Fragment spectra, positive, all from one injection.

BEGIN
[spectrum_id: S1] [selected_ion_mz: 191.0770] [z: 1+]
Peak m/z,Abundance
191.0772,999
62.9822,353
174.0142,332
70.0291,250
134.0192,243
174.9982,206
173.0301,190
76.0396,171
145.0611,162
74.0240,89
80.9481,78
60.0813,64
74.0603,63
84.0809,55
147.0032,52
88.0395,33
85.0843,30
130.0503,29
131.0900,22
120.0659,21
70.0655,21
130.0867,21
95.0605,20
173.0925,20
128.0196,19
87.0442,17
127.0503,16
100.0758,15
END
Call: By mass alone: 145.0611 C5H9N2O3+, 120.0659 C4H10NO3+, 88.0395 C3H6NO2+, 76.0396 C2H6NO2+, 74.0240 C2H4NO2+. It comes off at 14 s.

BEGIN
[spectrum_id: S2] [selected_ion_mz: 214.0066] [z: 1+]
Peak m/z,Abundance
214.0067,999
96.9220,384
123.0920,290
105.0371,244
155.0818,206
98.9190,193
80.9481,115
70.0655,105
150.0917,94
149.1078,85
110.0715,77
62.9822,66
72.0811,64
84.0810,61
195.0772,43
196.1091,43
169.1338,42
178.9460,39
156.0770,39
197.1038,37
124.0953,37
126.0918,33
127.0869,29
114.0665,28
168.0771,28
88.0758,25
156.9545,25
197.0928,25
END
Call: No annotation. It comes off at 15 s.

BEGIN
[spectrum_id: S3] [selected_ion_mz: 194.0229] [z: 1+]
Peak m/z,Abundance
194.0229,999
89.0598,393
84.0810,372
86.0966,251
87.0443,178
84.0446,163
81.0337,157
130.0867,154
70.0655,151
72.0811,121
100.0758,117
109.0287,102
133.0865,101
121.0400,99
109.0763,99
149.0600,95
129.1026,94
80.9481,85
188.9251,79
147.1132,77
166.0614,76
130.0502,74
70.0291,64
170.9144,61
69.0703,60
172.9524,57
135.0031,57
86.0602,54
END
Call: By mass alone: 130.0502 C5H8NO3+, 89.0598 C4H9O2+, 87.0443 C4H7O2+, 86.0602 C4H8NO+, 84.0446 C4H6NO+, 81.0337 C5H5O+, 70.0655 C4H8N+, 70.0291 C3H4NO+. It comes off at 19 s.

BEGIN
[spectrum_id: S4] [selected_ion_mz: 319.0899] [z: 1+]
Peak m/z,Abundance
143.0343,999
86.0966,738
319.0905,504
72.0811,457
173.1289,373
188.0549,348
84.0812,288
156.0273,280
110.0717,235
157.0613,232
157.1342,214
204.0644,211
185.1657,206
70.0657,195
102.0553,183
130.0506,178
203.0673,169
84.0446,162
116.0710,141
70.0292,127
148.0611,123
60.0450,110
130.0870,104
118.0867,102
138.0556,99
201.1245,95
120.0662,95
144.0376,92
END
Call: C13H16N2NaO6+; most likely C13H16N2O6 as [M+Na]+. No structure assigned. Confidence 0.78. It comes off at 30 s.
Peak assignments: 60.0450 C2H6NO+; 70.0292 C3H4NO+; 70.0657 C4H8N+; 72.0811 C4H10N+; 84.0446 C4H6NO+; 84.0812 C5H10N+; 86.0966 C5H12N+; 102.0553 C4H8NO2+; 116.0710 C5H10NO2+; 118.0867 C5H12NO2+; 120.0662 C4H10NO3+; 130.0506 C5H8NO3+; 130.0870 C6H12NO2+; 138.0556 C7H8NO2+; 143.0343 C6H7O4+; 148.0611 C5H10NO4+; 156.0273 C4H7NNaO4+; 157.0613 C6H9N2O3+; 188.0549 C7H10NO5+; 203.0673 C7H11N2O5+; 204.0644 C9H11NNaO3+; 319.0905 precursor

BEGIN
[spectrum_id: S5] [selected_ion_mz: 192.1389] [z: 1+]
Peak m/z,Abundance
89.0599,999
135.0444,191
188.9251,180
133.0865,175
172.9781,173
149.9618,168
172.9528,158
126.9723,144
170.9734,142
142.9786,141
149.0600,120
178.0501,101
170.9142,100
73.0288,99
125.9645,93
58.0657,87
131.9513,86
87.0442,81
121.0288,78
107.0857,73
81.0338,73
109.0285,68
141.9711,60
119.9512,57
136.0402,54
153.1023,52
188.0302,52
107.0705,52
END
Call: Tentative composition C12H18NO+. This scan alone may not settle the call. Much of the strong signal is not assigned to this ion. It comes off at 50 s.

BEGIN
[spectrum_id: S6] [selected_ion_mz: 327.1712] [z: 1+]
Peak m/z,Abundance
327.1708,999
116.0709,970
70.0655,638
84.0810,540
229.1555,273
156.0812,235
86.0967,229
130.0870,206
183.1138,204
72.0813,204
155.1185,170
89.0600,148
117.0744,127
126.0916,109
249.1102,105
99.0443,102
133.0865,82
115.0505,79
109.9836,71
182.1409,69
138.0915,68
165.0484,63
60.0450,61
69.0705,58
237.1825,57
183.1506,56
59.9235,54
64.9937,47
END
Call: Candidate ion formulas, none certain: C19H23N2O3+ 0.69. If right, neutral C19H22N2O3, [M+H]+. If C19H23N2O3+: fragment formulas: 183.1138 C9H15N2O2+, 156.0812 C11H10N+, 155.1185 C8H15N2O+, 138.0915 C8H12NO+, 130.0870 C6H12NO2+, 126.0916 C7H12NO+, 116.0709 C5H10NO2+, 115.0505 C4H7N2O2+, 99.0443 C5H7O2+, 86.0967 C5H12N+, 84.0810 C5H10N+, 72.0813 C4H10N+, 70.0655 C4H8N+, 69.0705 C5H9+, 60.0450 C2H6NO+. It comes off at 135 s.

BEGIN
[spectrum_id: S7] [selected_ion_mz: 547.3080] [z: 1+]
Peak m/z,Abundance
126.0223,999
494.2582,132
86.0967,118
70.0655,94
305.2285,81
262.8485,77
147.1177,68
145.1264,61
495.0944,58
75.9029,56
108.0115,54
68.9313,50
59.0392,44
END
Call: Tentative composition C26H47N2O8S+. This scan alone may not settle the call. Confidence 0.59. It comes off at 170 s.
Peak assignments: 70.0655 C4H8N+; 86.0967 C5H12N+; 108.0115 C2H6NO2S+; 126.0223 C2H8NO3S+; 147.1177 C11H15+; 305.2285 C23H29+; 494.2582 C26H40NO6S+

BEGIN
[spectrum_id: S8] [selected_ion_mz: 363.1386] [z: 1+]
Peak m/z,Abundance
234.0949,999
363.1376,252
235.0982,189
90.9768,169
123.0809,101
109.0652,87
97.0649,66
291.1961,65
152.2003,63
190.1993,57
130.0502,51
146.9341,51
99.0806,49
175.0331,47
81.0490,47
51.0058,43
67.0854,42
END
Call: Mass differences fit C5H7NO3 to 234.0949. By mass alone: 130.0502 C5H8NO3+, 123.0809 C8H11O+, 109.0652 C7H9O+, 97.0649 C6H9O+. It comes off at 172 s.

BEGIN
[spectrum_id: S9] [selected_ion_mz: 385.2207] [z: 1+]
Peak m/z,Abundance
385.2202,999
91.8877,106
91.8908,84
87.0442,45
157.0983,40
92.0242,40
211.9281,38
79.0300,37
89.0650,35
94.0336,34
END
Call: Tentative composition C18H34NaO7+. Another ion of the same compound would help confirm this. It comes off at 185 s.

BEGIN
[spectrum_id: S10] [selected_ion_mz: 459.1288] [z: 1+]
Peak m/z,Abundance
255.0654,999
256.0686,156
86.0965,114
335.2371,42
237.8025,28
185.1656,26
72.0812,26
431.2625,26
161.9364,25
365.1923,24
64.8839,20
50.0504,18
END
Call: By mass alone: 86.0965 C5H12N+. Candidate ion formulas, none certain: C17H24N4O9P+ 0.16. It comes off at 186 s.

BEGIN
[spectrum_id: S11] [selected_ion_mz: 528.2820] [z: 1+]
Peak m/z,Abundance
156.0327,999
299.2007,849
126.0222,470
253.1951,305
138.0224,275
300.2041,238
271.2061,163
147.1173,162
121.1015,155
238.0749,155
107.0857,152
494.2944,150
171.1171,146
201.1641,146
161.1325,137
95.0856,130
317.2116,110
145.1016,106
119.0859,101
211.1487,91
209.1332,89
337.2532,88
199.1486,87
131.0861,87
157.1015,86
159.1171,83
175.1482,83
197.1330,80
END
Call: Tentative composition C26H42NO10+. This scan alone may not settle the call. Confidence 0.71. It comes off at 212 s.
Peak assignments: 95.0856 C7H11+; 107.0857 C8H11+; 119.0859 C9H11+; 121.1015 C9H13+; 131.0861 C10H11+; 145.1016 C11H13+; 147.1173 C11H15+; 157.1015 C12H13+; 159.1171 C12H15+; 161.1325 C12H17+; 171.1171 C13H15+; 175.1482 C13H19+; 197.1330 C15H17+; 199.1486 C15H19+; 201.1641 C15H21+; 209.1332 C16H17+; 211.1487 C16H19+; 253.1951 C19H25+; 271.2061 C19H27O+; 299.2007 C20H27O2+; 317.2116 C20H29O3+; 337.2532 C24H33O+

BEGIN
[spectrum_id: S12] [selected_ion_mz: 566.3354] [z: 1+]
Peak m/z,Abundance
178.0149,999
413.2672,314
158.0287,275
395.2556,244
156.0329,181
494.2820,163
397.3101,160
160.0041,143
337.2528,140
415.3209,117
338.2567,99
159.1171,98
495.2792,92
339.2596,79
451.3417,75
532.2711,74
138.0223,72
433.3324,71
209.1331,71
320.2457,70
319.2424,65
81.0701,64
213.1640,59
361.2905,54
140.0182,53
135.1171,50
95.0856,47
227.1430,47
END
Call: By mass alone: 159.1171 C12H15+, 81.0701 C6H9+. It comes off at 212 s.

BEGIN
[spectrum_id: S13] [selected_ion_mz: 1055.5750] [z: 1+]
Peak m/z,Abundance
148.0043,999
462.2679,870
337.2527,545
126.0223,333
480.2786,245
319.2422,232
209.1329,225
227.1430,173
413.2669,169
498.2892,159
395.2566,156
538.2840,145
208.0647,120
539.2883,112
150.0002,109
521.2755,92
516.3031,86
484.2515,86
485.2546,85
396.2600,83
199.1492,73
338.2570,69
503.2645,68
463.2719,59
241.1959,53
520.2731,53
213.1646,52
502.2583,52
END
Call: Tentative composition C52H90N2NaO14S2+. The selected precursor is its M+2 isotope peak. Confidence 0.90. It comes off at 215 s.

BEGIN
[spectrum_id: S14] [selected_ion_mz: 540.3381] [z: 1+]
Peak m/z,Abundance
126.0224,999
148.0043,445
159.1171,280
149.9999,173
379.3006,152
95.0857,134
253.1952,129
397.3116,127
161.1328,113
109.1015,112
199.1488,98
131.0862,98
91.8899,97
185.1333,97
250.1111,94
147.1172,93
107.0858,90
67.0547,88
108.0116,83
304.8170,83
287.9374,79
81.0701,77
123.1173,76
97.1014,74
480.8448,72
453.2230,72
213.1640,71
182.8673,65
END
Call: Tentative composition C29H50NO6S+. Another ion of the same compound would help confirm this. Confidence 0.60. It comes off at 233 s.
Peak assignments: 67.0547 C5H7+; 81.0701 C6H9+; 95.0857 C7H11+; 97.1014 C7H13+; 107.0858 C8H11+; 108.0116 C2H6NO2S+; 109.1015 C8H13+; 123.1173 C9H15+; 126.0224 C2H8NO3S+; 131.0862 C10H11+; 147.1172 C11H15+; 159.1171 C12H15+; 161.1328 C12H17+; 185.1333 C14H17+; 199.1488 C15H19+; 213.1640 C16H21+; 250.1111 C10H20NO4S+; 253.1952 C19H25+; 379.3006 C27H39O+; 397.3116 C27H41O2+

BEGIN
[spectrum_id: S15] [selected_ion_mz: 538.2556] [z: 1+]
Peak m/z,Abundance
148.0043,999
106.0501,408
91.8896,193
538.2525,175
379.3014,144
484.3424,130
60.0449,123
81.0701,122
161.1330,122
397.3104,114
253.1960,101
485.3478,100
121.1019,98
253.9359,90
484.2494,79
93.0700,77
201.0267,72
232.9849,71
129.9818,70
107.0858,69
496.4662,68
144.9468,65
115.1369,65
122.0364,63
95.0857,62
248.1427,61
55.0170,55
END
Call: By mass alone: 161.1330 C12H17+, 121.1019 C9H13+, 107.0858 C8H11+, 106.0501 C3H8NO3+, 95.0857 C7H11+, 93.0700 C7H9+, 81.0701 C6H9+, 60.0449 C2H6NO+. It comes off at 242 s.

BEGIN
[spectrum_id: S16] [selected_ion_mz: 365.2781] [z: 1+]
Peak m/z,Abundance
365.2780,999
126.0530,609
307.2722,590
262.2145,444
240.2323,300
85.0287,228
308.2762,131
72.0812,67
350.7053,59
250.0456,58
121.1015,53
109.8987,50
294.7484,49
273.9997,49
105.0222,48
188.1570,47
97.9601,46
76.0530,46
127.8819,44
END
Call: [M+Na]+ of C19H38N2O3; probably Lauramidopropyl betaine, CCCCCCCCCCCC(=O)NCCC[N+](C)(C)CC(=O)[O-] or a near isomer. Confidence 0.90. It comes off at 253 s.
Structure candidates for C19H38N2O3 [M+Na]+, most likely first: 0.90 Lauramidopropyl betaine, CCCCCCCCCCCC(=O)NCCC[N+](C)(C)CC(=O)[O-]; 0.10 other
Peak assignments: 72.0812 C4H10N+; 85.0287 C4H5O2+; 121.1015 C9H13+; 126.0530 C4H9NNaO2+; 240.2323 C15H30NO+; 262.2145 C15H29NNaO+; 307.2722 C17H36N2NaO+; 365.2780 precursor

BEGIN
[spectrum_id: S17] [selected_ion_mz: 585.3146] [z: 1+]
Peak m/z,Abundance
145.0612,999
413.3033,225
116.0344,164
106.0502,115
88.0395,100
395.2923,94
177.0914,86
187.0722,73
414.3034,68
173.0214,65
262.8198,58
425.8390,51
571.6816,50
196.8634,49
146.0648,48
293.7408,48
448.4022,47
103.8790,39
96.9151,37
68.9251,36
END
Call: C25H50N2O11P+; most likely C25H49N2O11P as [M+H]+. No structure assigned. Class: Carboxylic acids and derivatives. Confidence 0.71. It comes off at 299 s.
Structure candidates for C25H49N2O11P [M+H]+, most likely first: 0.15 CC(C)CCCCCCCCCCCC(O)CC(=O)NCC(=O)NC(COP(=O)(O)OCC(O)CO)C(=O)O (in silico); 0.85 other
Peak assignments: 88.0395 C3H6NO2+; 106.0502 C3H8NO3+; 116.0344 C4H6NO3+; 145.0612 C5H9N2O3+; 173.0214 C3H10O6P+; 177.0914 C11H13O2+; 187.0722 C7H11N2O4+

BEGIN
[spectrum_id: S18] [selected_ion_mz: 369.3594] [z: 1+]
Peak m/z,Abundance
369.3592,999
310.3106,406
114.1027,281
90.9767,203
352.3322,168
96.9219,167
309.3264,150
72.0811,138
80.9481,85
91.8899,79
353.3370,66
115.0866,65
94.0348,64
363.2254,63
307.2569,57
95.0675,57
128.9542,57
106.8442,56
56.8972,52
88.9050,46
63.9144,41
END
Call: C21H45N4O+; most likely C21H44N4O as [M+H]+. No structure assigned. Confidence 0.86. It comes off at 308 s.
Structure candidates for C21H44N4O [M+H]+, most likely first: 0.13 N-[4-(diaminomethylideneamino)butyl]hexadecanamide, CCCCCCCCCCCCCCCC(=O)NCCCCN=C(N)N; 0.87 other
Peak assignments: 72.0811 C4H10N+; 114.1027 C5H12N3+; 115.0866 C5H11N2O+; 309.3264 C20H41N2+; 310.3106 C20H40NO+; 352.3322 C21H42N3O+; 369.3592 precursor

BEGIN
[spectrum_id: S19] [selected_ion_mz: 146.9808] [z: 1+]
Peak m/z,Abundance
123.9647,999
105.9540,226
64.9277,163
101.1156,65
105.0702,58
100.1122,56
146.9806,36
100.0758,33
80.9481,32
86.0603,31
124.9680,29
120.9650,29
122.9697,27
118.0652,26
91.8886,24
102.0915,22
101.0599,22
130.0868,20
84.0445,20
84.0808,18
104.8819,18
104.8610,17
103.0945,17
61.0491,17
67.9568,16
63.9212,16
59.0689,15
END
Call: Reads as inorganic or metal-containing ion. Confidence 0.80. It comes off at 318 s.

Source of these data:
Sample origin: Mus musculus
Acquired on: Q Exactive
Preparation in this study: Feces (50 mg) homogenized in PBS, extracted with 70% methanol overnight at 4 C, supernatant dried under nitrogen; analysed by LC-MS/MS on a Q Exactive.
This injection: material: feces; treatment: mono-colonized with Bacteroides cellulosilyticus
Project: Mono-Colonized GF Reporter Mice
